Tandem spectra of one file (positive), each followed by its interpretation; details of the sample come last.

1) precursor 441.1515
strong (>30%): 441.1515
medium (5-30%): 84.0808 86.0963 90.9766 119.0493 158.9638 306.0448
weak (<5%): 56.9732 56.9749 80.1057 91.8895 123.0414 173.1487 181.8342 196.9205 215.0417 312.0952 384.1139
Small ions: 86.0963 C5H12N+, 84.0808 C5H10N+. Often a marker: 86.0963 (leucine or isoleucine immonium), 84.0808 (lysine or pipecolate immonium); isomers are possible. No formula scored well. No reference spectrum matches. RT = 4.0 min

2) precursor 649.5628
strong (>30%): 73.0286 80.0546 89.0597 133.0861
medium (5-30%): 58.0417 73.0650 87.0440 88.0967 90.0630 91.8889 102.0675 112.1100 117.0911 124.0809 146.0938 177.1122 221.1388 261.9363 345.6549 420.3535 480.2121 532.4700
Small ions: 133.0861 C6H13O3+, 117.0911 C6H13O2+, 89.0597 C4H9O2+, 87.0440 C4H7O2+, 73.0650 C4H9O+, 73.0286 C3H5O2+. Often a marker: 133.0861 (polyethylene glycol unit), 89.0597 (polyethylene glycol unit); isomers are possible. No formula scored well. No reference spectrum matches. RT = 4.1 min

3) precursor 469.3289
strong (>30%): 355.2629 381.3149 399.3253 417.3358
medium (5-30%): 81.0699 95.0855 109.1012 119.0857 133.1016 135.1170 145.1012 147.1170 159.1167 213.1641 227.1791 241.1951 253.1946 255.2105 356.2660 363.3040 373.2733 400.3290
Small ions: 159.1167 C12H15+, 147.1170 C11H15+, 145.1012 C11H13+, 135.1170 C10H15+, 133.1016 C10H13+, 119.0857 C9H11+, 109.1012 C8H13+, 95.0855 C7H11+, 81.0699 C6H9+. Candidate ion formulas, none certain: C28H46NaO4+ (90% of fragment height). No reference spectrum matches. RT = 4.3 min

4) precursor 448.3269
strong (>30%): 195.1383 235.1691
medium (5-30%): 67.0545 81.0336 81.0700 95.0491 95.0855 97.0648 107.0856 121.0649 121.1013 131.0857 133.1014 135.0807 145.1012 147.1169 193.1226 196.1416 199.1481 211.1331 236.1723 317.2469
Best ion formula, uncertain: C23H46NO7+. This ion alone may not settle the call. Estimated probability 0.53. RT = 4.0 min.
Peak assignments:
m/z 67.0545 C5H7+
m/z 81.0336 C5H5O+
m/z 81.0700 C6H9+
m/z 95.0491 C6H7O+
m/z 95.0855 C7H11+
m/z 97.0648 C6H9O+
m/z 107.0856 C8H11+
m/z 121.0649 C8H9O+
m/z 121.1013 C9H13+
m/z 131.0857 C10H11+
m/z 133.1014 C10H13+
m/z 135.0807 C9H11O+
m/z 145.1012 C11H13+
m/z 147.1169 C11H15+
m/z 193.1226 C12H17O2+
m/z 195.1383 C12H19O2+
m/z 199.1481 C15H19+
m/z 211.1331 C12H19O3+
m/z 235.1691 C15H23O2+
m/z 317.2469 C21H33O2+ loss of C2H13NO5

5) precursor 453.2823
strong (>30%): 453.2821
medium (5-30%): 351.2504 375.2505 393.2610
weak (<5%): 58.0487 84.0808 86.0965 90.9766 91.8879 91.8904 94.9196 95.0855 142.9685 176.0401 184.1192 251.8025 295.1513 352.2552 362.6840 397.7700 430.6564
Precursor loses C2H4O2 to 393.2610. Small ions: 95.0855 C7H11+, 86.0965 C5H12N+, 84.0808 C5H10N+. No formula scored well. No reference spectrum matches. RT = 4.0 min

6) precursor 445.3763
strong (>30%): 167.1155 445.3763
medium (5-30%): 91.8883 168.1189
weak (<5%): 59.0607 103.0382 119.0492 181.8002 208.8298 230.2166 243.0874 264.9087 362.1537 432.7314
Best ion formula, uncertain: C26H50N2NaO2+. This ion alone may not settle the call. Estimated probability 0.71. RT = 4.4 min.
Peak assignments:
m/z 167.1155 C7H16N2NaO+
m/z 445.3763 precursor

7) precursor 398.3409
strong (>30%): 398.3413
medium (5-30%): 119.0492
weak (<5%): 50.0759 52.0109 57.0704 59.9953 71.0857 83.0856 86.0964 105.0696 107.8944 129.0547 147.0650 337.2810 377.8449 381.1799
Best ion formula, uncertain: C27H44NO+. This scan alone may not settle the call. RT = 4.1 min

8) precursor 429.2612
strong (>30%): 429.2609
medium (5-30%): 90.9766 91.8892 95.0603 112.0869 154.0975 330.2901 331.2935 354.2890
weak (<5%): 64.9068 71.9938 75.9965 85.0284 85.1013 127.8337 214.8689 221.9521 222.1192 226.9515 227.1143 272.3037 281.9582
Best ion formula, uncertain: C24H38NaO5+. This scan alone may not settle the call. RT = 4.1 min

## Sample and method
Sample origin: Homo sapiens
Instrument: Q Exactive
Study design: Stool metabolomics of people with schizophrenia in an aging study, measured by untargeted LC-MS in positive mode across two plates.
Run details: clinical group: schizophrenia; material: stool; method: positive mode, Q Exactive
Title: Schizophrenia and aging study
Keywords: Metabolomics, Stool, LC/MS
Repository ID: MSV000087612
